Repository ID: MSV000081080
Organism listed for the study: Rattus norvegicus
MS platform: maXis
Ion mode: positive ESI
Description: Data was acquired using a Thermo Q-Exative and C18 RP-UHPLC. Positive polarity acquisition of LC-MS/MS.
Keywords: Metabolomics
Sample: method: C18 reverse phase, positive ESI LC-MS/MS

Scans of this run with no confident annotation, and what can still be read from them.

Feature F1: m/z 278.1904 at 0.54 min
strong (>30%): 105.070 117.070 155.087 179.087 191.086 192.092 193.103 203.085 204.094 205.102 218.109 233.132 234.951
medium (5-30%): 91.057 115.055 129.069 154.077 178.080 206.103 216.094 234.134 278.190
Composition C20H24N+; not identified further.

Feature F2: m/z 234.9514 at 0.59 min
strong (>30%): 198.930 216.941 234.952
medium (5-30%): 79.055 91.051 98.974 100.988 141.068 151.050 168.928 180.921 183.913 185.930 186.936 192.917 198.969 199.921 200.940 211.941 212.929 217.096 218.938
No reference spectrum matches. Formula: undetermined. Losses from the precursor: H2O to 216.941, 2 H2O to 198.930.

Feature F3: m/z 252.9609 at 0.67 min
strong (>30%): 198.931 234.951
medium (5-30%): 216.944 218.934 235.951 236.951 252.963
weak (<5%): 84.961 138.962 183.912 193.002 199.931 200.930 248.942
Likely inorganic or metal-containing ion.

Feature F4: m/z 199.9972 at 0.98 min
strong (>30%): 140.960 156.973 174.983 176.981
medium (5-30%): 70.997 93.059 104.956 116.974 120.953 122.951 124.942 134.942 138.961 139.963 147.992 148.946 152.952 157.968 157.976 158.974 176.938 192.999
Likely inorganic or metal-containing ion.

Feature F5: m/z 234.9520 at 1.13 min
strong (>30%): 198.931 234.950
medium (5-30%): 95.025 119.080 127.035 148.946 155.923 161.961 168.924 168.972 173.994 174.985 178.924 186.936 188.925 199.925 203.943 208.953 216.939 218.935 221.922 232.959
Likely inorganic or metal-containing ion.

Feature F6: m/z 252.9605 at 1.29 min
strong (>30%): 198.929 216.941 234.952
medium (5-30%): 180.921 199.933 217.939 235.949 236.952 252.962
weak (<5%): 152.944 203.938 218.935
Likely inorganic or metal-containing ion.

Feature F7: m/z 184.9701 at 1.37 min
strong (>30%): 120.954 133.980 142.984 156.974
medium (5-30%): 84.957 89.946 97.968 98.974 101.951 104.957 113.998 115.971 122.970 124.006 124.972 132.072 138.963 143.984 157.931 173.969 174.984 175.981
Likely inorganic or metal-containing ion.

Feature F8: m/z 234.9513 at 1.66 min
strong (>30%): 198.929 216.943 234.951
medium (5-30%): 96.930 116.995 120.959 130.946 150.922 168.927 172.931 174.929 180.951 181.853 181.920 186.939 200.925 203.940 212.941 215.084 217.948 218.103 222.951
Likely inorganic or metal-containing ion.
